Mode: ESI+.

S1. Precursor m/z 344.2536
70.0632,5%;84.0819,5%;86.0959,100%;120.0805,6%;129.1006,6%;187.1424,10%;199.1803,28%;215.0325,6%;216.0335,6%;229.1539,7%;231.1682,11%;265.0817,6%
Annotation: C17H34N3O4+; most likely C17H33N3O4 as [M+H]+. No structure assigned. A better scan would help confirm this. (p = 0.70). tR 194 s.
Peak formulas, by exact mass: 84.0819 C5H10N+ | 86.0959 C5H12N+ | 120.0805 C8H10N+ | 199.1803 C11H23N2O+ (loss of C6H11NO3)

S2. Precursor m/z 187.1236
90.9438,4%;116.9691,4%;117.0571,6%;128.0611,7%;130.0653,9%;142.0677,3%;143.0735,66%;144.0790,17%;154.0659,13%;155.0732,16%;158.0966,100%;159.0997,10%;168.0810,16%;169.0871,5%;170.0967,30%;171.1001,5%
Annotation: [M+H]+ of C12H14N2; best candidate, uncertain: Tetrahydroharman, CC1NCCc2c1[nH]c1ccccc21. (p = 0.63). tR 178 s.
Peak formulas, by exact mass: 130.0653 C9H8N+ (loss of C3H7N) | 143.0735 C10H9N+• | 155.0732 C11H9N+• | 158.0966 C11H12N+ (loss of CH3N) | 170.0967 C12H12N+ (loss of NH3)
Candidates for C12H14N2 [M+H]+, with the chance of each: 63% Tetrahydroharman, CC1NCCc2c1[nH]c1ccccc21 | 6% 1-methyl-2,3,4,5-tetrahydro-1H-pyrido[4,3-b]indole, CC1NCCc2[nH]c3ccccc3c21 | 31% other

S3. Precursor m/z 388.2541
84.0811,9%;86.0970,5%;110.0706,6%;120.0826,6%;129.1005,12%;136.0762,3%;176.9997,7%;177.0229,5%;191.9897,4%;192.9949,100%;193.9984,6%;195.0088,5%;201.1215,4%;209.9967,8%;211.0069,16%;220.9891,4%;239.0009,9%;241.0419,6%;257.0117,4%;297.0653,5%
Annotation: Composition C16H38NO9+; not identified further. A better scan would help confirm this. Some main peaks are unassigned, so the spectrum may be mixed. tR 184 s.

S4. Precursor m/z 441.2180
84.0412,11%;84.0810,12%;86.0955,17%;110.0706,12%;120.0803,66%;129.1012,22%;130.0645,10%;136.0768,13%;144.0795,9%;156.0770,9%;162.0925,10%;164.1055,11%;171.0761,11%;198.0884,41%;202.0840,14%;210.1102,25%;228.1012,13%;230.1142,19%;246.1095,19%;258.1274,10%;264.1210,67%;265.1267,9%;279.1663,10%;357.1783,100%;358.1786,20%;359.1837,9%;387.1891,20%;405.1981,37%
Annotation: Losses from the precursor: 2 H2O to 405.1981, C6H10O5 to 279.1663. Small ions: 171.0761 C7H11N2O3+, 156.0770 C6H10N3O2+, 120.0803 C8H10N+, 84.0810 C5H10N+. Often a marker: 120.0803 (phenylalanine immonium); isomers are possible. tR 197 s.

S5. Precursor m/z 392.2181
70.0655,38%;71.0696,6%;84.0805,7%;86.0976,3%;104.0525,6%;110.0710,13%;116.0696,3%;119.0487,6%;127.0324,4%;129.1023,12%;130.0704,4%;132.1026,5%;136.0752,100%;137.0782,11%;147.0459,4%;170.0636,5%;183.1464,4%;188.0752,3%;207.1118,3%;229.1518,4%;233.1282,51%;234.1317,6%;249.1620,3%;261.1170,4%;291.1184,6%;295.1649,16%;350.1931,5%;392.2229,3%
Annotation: C20H30N3O5+; most likely C20H29N3O5 as [M+H]+. No structure assigned. (p = 0.77). tR 189 s.
Peak formulas, by exact mass: 70.0655 C4H8N+ | 84.0805 C5H10N+ | 110.0710 C5H8N3+ | 119.0487 C8H7O+ | 129.1023 C6H13N2O+ | 132.1026 C6H14NO2+ | 136.0752 C8H10NO+ | 233.1282 C13H17N2O2+ (loss of C7H13NO3) | 295.1649 C15H23N2O4+ (loss of C5H7NO) | 392.2229 precursor
Candidates for C20H29N3O5 [M+H]+, with the chance of each: 21% Pro-Tyr-Ile, CCC(C)C(NC(=O)C(Cc1ccc(O)cc1)NC(=O)C1CCCN1)C(=O)O | 14% Pro-Tyr-Leu, CC(C)CC(NC(=O)C(Cc1ccc(O)cc1)NC(=O)C1CCCN1)C(=O)O | 11% Tyr-Pro-Leu, CC(C)CC(NC(=O)C1CCCN1C(=O)C(N)Cc1ccc(O)cc1)C(=O)O | 10% Tyr-Pro-Ile, CCC(C)C(NC(=O)C1CCCN1C(=O)C(N)Cc1ccc(O)cc1)C(=O)O | 4% Tyr-Leu-Pro, CC(C)CC(NC(=O)C(N)Cc1ccc(O)cc1)C(=O)N1CCCC1C(=O)O | 40% other

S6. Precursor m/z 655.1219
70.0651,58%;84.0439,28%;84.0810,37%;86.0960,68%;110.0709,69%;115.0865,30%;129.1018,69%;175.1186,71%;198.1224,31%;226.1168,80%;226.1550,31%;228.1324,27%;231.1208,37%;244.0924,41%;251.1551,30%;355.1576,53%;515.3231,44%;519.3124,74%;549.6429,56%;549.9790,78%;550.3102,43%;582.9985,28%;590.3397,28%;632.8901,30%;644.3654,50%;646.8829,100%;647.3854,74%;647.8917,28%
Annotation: Small ions: 115.0865 C5H11N2O+, 110.0709 C5H8N3+, 86.0960 C5H12N+, 84.0810 C5H10N+, 84.0439 C4H6NO+, 70.0651 C4H8N+. Often a marker: 110.0709 (histidine immonium), 86.0960 (leucine or isoleucine immonium), 84.0810 (lysine or pipecolate immonium); isomers are possible. tR 196 s.

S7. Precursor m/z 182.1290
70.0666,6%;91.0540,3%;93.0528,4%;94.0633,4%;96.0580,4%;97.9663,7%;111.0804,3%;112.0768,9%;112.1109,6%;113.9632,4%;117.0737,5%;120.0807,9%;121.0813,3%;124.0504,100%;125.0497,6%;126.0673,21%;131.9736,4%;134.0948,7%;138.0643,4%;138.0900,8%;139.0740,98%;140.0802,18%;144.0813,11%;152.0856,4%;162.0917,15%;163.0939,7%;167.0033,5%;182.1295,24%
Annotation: C9H16N3O+; most likely C9H15N3O as [M+H]+. No structure assigned. A better scan would help confirm this. (p = 0.92). tR 188 s.
Peak formulas, by exact mass: 112.0768 C6H10NO+ (loss of C3H6N2) | 120.0807 C8H10N+ (loss of CH6N2O) | 124.0504 C5H6N3O+ (loss of C4H10) | 126.0673 C5H8N3O+ (loss of C4H8) | 139.0740 C6H9N3O+• | 182.1295 precursor

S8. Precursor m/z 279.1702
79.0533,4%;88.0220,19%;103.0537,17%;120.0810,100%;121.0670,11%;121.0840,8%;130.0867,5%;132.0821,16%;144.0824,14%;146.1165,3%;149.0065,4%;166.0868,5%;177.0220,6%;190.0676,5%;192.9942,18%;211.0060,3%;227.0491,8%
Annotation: C15H23N2O3+; most likely C15H22N2O3 as [M+H]+. No structure assigned. (p = 0.87). tR 183 s.
Peak formulas, by exact mass: 103.0537 C8H7+ (loss of C7H16N2O3) | 120.0810 C8H10N+ (loss of C7H13NO3) | 130.0867 C6H12NO2+ (loss of C9H11NO) | 166.0868 C9H12NO2+ (loss of C6H11NO)
Candidates for C15H22N2O3 [M+H]+, with the chance of each: 4% H-Phe-Leu-OH, CC(C)CC(NC(=O)C(N)Cc1ccccc1)C(=O)O | 3% Phenylalanylisoleucine, CCC(C)C(NC(=O)C(N)Cc1ccccc1)C(=O)O | 3% 2-(6-aminohexanoylamino)-3-phenylpropanoic acid, NCCCCCC(=O)NC(Cc1ccccc1)C(=O)O (in silico) | 90% other

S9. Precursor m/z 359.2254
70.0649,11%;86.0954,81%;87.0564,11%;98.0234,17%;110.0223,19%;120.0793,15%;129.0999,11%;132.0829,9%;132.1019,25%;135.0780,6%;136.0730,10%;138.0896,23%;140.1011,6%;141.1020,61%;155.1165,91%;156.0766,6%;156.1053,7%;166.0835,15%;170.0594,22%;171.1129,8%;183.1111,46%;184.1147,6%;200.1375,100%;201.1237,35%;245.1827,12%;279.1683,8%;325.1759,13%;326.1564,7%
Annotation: Small ions: 156.0766 C6H10N3O2+, 132.1019 C6H14NO2+, 98.0234 C4H4NO2+, 70.0649 C4H8N+. tR 196 s.

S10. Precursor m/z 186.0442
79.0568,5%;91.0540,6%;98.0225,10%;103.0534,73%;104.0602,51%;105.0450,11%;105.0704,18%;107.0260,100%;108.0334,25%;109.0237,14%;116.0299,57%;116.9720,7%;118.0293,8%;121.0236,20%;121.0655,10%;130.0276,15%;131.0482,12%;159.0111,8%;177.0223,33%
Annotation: Small ions: 121.0655 C8H9O+, 105.0450 C6H5N2+. tR 185 s.

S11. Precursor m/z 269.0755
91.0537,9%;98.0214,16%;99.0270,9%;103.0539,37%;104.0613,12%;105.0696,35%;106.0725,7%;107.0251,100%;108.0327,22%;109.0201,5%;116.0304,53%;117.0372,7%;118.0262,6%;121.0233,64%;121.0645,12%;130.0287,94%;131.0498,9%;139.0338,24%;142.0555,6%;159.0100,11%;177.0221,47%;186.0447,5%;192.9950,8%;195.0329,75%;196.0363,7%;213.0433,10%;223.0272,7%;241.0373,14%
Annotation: Small ions: 103.0539 C8H7+, 91.0537 C7H7+. tR 185 s.

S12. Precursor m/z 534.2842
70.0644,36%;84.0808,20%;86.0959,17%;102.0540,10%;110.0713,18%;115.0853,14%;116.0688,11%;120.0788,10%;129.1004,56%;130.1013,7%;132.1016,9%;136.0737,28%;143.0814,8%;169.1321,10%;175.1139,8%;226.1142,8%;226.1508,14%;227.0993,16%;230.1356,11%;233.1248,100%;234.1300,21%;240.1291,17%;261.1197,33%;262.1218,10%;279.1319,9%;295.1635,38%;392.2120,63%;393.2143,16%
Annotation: Small ions: 143.0814 C6H11N2O2+, 110.0713 C5H8N3+, 86.0959 C5H12N+, 84.0808 C5H10N+. Often a marker: 110.0713 (histidine immonium), 86.0959 (leucine or isoleucine immonium), 84.0808 (lysine or pipecolate immonium); isomers are possible. tR 199 s.

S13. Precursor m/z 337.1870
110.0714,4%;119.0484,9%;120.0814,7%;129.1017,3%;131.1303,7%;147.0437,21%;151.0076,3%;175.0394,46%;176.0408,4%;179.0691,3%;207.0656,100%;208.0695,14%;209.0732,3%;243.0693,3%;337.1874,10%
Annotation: [M+H]+ of C16H24N4O4; best candidate, uncertain: Sinapoylagmatine, COc1cc(C=CC(=O)NCCCCN=C(N)N)cc(OC)c1O. Likely class: Cinnamic acids and derivatives. (p = 0.65). tR 182 s.
Peak formulas, by exact mass: 110.0714 C5H8N3+ | 120.0814 C8H10N+ | 147.0437 C9H7O2+ (loss of C7H18N4O2) | 175.0394 C10H7O3+ (loss of C6H18N4O) | 207.0656 C11H11O4+ (loss of C5H14N4) | 337.1874 precursor
Candidates for C16H24N4O4 [M+H]+, with the chance of each: 65% Sinapoylagmatine, COc1cc(C=CC(=O)NCCCCN=C(N)N)cc(OC)c1O | 35% other

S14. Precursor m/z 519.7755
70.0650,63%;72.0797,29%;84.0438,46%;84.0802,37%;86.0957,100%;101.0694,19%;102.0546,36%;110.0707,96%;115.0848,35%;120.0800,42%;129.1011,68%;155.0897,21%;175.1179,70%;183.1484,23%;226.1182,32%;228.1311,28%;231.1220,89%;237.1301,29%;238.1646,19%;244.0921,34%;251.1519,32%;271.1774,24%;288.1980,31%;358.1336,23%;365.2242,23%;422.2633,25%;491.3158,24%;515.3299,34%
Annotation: Small ions: 102.0546 C4H8NO2+, 70.0650 C4H8N+. Often a marker: 70.0650 (proline immonium); isomers are possible. tR 197 s.

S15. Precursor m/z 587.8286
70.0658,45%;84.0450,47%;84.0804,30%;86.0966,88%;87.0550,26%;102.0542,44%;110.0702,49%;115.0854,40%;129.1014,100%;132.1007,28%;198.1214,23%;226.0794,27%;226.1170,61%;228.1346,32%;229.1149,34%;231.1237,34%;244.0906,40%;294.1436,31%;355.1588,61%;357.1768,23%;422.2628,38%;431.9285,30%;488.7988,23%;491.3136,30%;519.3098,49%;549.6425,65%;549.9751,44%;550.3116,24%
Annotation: Small ions: 87.0550 C3H7N2O+, 86.0966 C5H12N+, 84.0804 C5H10N+, 84.0450 C4H6NO+, 70.0658 C4H8N+. Often a marker: 86.0966 (leucine or isoleucine immonium), 84.0804 (lysine or pipecolate immonium), 84.0450 (glutamate or glutamine fragment); isomers are possible. tR 195 s.

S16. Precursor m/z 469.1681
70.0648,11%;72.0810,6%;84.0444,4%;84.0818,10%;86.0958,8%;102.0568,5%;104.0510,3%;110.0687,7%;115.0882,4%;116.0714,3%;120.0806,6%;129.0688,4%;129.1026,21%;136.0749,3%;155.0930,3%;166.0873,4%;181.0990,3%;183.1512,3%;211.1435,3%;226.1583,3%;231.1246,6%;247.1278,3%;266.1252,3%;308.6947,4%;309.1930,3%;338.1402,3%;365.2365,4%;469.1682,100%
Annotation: Small ions: 155.0930 C6H11N4O+, 129.1026 C6H13N2O+, 120.0806 C8H10N+, 116.0714 C5H10NO2+, 84.0444 C4H6NO+, 72.0810 C4H10N+, 70.0648 C4H8N+. Often a marker: 120.0806 (phenylalanine immonium), 84.0444 (glutamate or glutamine fragment), 70.0648 (proline immonium); isomers are possible. tR 182 s.

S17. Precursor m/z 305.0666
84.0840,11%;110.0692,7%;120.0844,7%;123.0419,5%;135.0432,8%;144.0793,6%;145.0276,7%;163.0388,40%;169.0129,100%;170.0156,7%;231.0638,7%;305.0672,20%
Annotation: Ranked ion formulas (unconfirmed): C10H18NaO7S+ (score 0.11, explains 53%). tR 189 s.

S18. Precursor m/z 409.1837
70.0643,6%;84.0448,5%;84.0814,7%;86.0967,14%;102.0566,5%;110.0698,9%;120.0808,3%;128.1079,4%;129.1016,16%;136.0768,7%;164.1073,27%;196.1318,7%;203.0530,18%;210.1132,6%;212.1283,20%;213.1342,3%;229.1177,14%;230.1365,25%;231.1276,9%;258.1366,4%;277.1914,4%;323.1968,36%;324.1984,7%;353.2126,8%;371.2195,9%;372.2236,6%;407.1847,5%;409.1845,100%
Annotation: Small ions: 164.1073 C10H14NO+, 120.0808 C8H10N+, 86.0967 C5H12N+, 84.0814 C5H10N+, 84.0448 C4H6NO+. Often a marker: 86.0967 (leucine or isoleucine immonium), 84.0814 (lysine or pipecolate immonium); isomers are possible. tR 180 s.

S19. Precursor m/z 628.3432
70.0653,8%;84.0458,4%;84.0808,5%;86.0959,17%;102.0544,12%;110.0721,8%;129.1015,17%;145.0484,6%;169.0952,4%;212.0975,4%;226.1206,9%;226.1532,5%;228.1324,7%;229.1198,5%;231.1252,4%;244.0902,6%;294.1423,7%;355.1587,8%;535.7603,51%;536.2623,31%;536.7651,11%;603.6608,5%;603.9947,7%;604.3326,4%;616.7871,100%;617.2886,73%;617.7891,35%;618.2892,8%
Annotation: Small ions: 86.0959 C5H12N+, 70.0653 C4H8N+. Often a marker: 86.0959 (leucine or isoleucine immonium); isomers are possible. tR 193 s.

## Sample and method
Source given for the study: food metagenome
MS platform: maXis
Study design: Untargeted LC-MS/MS metabolomics of simple and complex foods extracted in ethanol, part of a global food survey (plate 1). Samples were run at different dilutions alongside solvent blanks and standard mixes.
Preparation in this study: Foods extracted in ethanol; C18 reversed-phase UHPLC on a Bruker maXis Impact, positive polarity LC-MS/MS.
Extract: ethanol
Dose: 10x dilution
Method: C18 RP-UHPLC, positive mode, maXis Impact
Material: food
Project: FOOD Project - Plate 1
Keywords: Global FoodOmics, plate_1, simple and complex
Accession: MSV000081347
